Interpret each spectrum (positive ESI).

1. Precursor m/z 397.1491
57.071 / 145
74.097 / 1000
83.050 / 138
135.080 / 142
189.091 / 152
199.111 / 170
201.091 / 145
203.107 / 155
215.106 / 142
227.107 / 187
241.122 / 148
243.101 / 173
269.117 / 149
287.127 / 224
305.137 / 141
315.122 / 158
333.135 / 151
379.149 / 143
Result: C19H25O9+; most likely C19H24O9 as [M+H]+. No structure assigned. Estimated probability 0.89. RT = 3.6 min.
Annotated peaks: 333.135 C18H21O6+ (loss of CH2O2 + H2O) | 269.117 C17H17O3+ | 227.107 C15H15O2+ | 203.107 C13H15O2+ | 201.091 C13H13O2+ | 199.111 C14H15O+ | 189.091 C12H13O2+ | 135.080 C9H11O+ | 83.050 C5H7O+ | 57.071 C4H9+

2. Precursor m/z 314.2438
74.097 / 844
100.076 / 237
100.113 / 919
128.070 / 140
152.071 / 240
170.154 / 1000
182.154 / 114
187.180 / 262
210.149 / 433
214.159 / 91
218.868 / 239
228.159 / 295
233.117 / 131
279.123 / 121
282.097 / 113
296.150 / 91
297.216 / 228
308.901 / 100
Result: C16H32N3O3+; most likely C16H31N3O3 as [M+H]+. No structure assigned. Estimated probability 0.84. RT = 3.7 min.
Annotated peaks: 214.159 C15H20N+ | 210.149 C12H20NO2+ | 182.154 C11H20NO+ | 170.154 C10H20NO+ | 152.071 C8H10NO2+ | 128.070 C6H10NO2+ | 100.113 C6H14N+ | 100.076 C5H10NO+ | 74.097 C4H12N+

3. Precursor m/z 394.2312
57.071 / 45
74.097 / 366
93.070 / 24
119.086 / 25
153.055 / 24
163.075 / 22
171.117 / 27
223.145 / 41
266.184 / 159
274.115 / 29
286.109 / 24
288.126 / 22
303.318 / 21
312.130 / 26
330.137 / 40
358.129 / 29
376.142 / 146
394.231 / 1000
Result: Best ion formula, uncertain: C18H33N3NaO5+. Estimated probability 0.53. RT = 3.3 min.
Annotated peaks: 394.231 C18H33N3NaO5+ (precursor) | 266.184 C12H25N3NaO2+ | 223.145 C12H19N2O2+ | 171.117 C13H15+ | 163.075 C10H11O2+ | 153.055 C8H9O3+ | 119.086 C9H11+ | 93.070 C7H9+ | 74.097 C4H12N+ | 57.071 C4H9+

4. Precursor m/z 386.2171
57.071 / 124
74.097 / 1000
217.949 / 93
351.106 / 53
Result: Best ion formula, uncertain: C19H32NO7+. This scan alone may not settle the call. Estimated probability 0.72. RT = 3.5 min.
Annotated peaks: 57.071 C4H9+

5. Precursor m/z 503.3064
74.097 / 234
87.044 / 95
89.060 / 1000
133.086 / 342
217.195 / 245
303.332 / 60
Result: Likely undecaethylene glycol, OCCOCCOCCOCCOCCOCCOCCOCCOCCOCCOCCO (C22H46O12, [M+H]+). Class: Organooxygen compounds. Estimated probability 0.83. RT = 3.6 min.
Annotated peaks: 217.195 C16H25+ | 133.086 C6H13O3+ from *CCOCCOCCO | 89.060 C4H9O2+ from *CCOCCO | 87.044 C4H7O2+
Structure candidates for C22H46O12 [M+H]+, most likely first: undecaethylene glycol, OCCOCCOCCOCCOCCOCCOCCOCCOCCOCCOCCO 83% | none of these 17%

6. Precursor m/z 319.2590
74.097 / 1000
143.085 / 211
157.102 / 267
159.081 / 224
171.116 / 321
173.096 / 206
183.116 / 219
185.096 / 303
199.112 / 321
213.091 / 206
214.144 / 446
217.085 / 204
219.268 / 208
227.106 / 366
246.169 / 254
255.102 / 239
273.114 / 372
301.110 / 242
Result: Small ions: 74.097 C4H12N+. RT = 3.4 min

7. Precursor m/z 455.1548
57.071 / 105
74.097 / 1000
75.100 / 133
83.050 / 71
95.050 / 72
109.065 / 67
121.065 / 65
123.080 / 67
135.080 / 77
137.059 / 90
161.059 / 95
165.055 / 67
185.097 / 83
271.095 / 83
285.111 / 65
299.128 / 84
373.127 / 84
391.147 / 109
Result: Small ions: 123.080 C8H11O+, 109.065 C7H9O+, 95.050 C6H7O+, 74.097 C4H12N+. RT = 3.5 min

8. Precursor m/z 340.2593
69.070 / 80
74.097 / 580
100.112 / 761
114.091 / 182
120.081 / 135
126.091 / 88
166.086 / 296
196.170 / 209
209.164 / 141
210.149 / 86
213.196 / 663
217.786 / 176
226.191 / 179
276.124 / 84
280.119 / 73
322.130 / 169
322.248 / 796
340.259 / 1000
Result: C18H34N3O3+; most likely C18H33N3O3 as [M+H]+. No structure assigned. Estimated probability 0.77. RT = 3.3 min.
Annotated peaks: 340.259 C18H34N3O3+ (precursor) | 226.191 C12H24N3O+ | 213.196 C12H25N2O+ | 210.149 C12H20NO2+ | 196.170 C12H22NO+ | 166.086 C9H12NO2+ | 126.091 C7H12NO+ | 120.081 C8H10N+ | 114.091 C6H12NO+ | 100.112 C6H14N+ | 74.097 C4H12N+ | 69.070 C5H9+

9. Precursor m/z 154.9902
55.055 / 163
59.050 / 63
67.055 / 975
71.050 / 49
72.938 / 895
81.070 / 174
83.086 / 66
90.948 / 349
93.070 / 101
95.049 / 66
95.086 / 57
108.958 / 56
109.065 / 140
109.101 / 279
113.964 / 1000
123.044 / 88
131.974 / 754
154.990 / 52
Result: Reads as iron adduct ion (FeC4H7N2O+). Estimated probability 0.95. RT = 3.4 min

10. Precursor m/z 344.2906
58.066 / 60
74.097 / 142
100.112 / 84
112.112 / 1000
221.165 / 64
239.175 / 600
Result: Best ion formula, uncertain: C18H38N3O3+. Another ion of the same compound would help confirm this. Estimated probability 0.80. RT = 3.6 min.
Annotated peaks: 112.112 C7H14N+ | 100.112 C6H14N+ | 74.097 C4H12N+ | 58.066 C3H8N+

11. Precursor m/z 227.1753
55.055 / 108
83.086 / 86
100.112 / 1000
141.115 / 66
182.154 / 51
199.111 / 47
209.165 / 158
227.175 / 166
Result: C12H23N2O2+; most likely C12H22N2O2 as [M+H]+. No structure assigned. Estimated probability 0.74. RT = 3.5 min.
Annotated peaks: 227.175 C12H23N2O2+ (precursor) | 209.165 C12H21N2O+ (loss of H2O) | 182.154 C11H20NO+ (loss of CH3NO) | 100.112 C6H14N+ | 83.086 C6H11+ | 55.055 C4H7+

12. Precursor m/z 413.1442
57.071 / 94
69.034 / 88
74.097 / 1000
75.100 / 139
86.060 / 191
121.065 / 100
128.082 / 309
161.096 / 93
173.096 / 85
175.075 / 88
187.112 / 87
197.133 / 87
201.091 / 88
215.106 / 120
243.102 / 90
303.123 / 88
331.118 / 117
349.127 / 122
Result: C19H25O10+; most likely C19H24O10 as [M+H]+. No structure assigned. Much of the strong signal is not assigned to this ion. RT = 3.6 min

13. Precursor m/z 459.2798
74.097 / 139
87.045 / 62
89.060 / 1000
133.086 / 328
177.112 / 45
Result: Likely decaethylene glycol, OCCOCCOCCOCCOCCOCCOCCOCCOCCOCCO (C20H42O11, [M+H]+). Class: Organooxygen compounds. Estimated probability 0.90. RT = 3.3 min.
Annotated peaks: 177.112 C8H17O4+ from *CCOCCOCCOCCO | 133.086 C6H13O3+ from *CCOCCOCCO | 89.060 C4H9O2+ from *CCOCCO | 87.045 C4H7O2+
Structure candidates for C20H42O11 [M+H]+, most likely first: decaethylene glycol, OCCOCCOCCOCCOCCOCCOCCOCCOCCOCCO 90% | none of these 10%

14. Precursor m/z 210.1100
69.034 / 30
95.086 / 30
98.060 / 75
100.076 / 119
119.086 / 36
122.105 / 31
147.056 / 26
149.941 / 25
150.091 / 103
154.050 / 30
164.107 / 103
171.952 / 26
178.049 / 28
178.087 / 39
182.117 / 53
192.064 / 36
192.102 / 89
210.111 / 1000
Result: Composition C9H17NNaO3+; not identified further. Another ion of the same compound would help confirm this. RT = 3.3 min

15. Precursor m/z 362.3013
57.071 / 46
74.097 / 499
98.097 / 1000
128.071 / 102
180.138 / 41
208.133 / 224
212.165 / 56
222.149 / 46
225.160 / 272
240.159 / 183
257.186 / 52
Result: Small ions: 128.071 C6H10NO2+, 98.097 C6H12N+, 74.097 C4H12N+. Candidate ion formulas, none certain: C18H40N3O4+, score 0.30. RT = 3.6 min

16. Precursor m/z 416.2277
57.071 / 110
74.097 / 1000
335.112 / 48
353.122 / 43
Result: Best ion formula, uncertain: C20H34NO8+. Another ion of the same compound would help confirm this. Estimated probability 0.75. RT = 3.5 min.
Annotated peaks: 74.097 C4H12N+ | 57.071 C4H9+

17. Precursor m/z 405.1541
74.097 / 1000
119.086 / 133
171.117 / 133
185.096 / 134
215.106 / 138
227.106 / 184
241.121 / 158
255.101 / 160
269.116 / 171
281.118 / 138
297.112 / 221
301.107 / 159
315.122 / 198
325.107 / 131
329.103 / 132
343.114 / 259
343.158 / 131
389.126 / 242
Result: Reads as calcium adduct ion (CaC15H29N2O8+). Estimated probability 0.58. RT = 3.7 min

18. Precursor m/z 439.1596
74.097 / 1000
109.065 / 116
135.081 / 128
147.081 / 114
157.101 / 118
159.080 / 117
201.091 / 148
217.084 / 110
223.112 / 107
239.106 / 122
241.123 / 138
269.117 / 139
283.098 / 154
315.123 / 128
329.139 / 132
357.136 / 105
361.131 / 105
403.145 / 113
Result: Best ion formula, uncertain: C21H27O10+. This scan alone may not settle the call. RT = 3.5 min

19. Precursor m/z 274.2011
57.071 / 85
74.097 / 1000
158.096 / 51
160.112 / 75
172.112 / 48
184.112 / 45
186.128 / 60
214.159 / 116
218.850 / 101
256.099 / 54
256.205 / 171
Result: Composition C14H28NO4+; not identified further. This scan alone may not settle the call. Estimated probability 0.98. RT = 3.6 min.
Annotated peaks: 186.128 C13H16N+ (loss of CH12O4) | 172.112 C12H14N+ | 160.112 C11H14N+ | 158.096 C11H12N+ | 74.097 C4H12N+ | 57.071 C4H9+

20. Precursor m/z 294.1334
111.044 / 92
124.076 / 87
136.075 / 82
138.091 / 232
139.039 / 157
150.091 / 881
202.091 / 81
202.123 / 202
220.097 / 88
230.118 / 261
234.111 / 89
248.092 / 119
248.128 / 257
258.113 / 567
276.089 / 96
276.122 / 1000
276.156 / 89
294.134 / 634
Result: C15H20NO5+; most likely C15H19NO5 as [M+H]+. No structure assigned. Estimated probability 0.79. RT = 3.6 min.
Annotated peaks: 294.134 C15H20NO5+ (precursor) | 258.113 C15H16NO3+ (loss of 2 H2O) | 248.128 C14H18NO3+ (loss of CH2O2) | 248.092 C13H14NO4+ (loss of C2H6O) | 230.118 C14H16NO2+ (loss of CH2O2 + H2O) | 220.097 C12H14NO3+ (loss of C3H6O2) | 202.123 C13H16NO+ (loss of C2H4O4) | 150.091 C9H12NO+ | 139.039 C7H7O3+ | 138.091 C8H12NO+ | 136.075 C8H10NO+ | 124.076 C7H10NO+ | 111.044 C6H7O2+

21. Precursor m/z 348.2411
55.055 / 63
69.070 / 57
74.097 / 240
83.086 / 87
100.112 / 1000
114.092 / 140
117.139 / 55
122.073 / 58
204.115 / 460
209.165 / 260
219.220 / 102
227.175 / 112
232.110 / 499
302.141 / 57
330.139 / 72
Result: Small ions: 117.139 C6H17N2+, 114.092 C6H12NO+, 100.112 C6H14N+, 83.086 C6H11+, 74.097 C4H12N+, 69.070 C5H9+. RT = 3.3 min

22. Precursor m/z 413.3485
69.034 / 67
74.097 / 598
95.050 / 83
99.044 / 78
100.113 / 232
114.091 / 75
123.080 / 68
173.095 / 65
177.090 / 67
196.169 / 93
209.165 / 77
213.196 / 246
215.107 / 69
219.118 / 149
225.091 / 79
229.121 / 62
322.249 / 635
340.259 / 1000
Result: Best ion formula, uncertain: C22H45N4O3+. RT = 3.3 min

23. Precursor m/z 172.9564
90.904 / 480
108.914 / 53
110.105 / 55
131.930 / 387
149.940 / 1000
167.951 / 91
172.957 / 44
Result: Likely inorganic or metal-containing ion. Estimated probability 0.80. RT = 3.5 min

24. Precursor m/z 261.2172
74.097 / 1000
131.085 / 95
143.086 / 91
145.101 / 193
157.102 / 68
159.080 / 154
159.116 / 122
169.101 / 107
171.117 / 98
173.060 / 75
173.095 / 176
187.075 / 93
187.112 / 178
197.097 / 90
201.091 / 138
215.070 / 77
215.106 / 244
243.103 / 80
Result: Small ions: 74.097 C4H12N+. RT = 3.4 min

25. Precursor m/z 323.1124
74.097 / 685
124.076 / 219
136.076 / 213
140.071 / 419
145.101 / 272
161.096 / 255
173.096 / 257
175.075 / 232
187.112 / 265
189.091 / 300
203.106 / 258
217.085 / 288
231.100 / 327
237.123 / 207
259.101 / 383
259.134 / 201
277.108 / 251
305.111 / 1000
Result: Losses from the precursor: CH2O2 to 277.108. Small ions: 161.096 C11H13O+, 145.101 C11H13+, 140.071 C7H10NO2+, 136.076 C8H10NO+, 124.076 C7H10NO+, 74.097 C4H12N+. RT = 3.6 min

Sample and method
Source given for the study: environmental samples
Instrument: Q Exactive
Study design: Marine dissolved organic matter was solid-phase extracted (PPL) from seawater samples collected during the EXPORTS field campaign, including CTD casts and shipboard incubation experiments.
Sample: material: seawater dissolved organic matter (PPL extract); setting: shipboard incubation experiment; method: LC-MS/MS positive mode, Q Exactive
Project: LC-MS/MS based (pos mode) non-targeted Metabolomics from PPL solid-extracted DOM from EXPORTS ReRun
Keywords: dom, EXPORTS, Marine Metabolomics
MassIVE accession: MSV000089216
